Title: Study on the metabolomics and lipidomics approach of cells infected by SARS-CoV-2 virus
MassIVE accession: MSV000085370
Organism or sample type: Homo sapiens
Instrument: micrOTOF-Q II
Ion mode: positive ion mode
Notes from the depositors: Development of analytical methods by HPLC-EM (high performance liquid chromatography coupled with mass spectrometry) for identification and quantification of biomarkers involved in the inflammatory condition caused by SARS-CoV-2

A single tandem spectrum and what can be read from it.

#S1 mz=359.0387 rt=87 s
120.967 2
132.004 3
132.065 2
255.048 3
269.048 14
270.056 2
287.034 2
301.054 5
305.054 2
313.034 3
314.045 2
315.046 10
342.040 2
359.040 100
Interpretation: Neutral losses: CH2O2 to 313.034. Small ions: 132.065 C5H10NO3+.
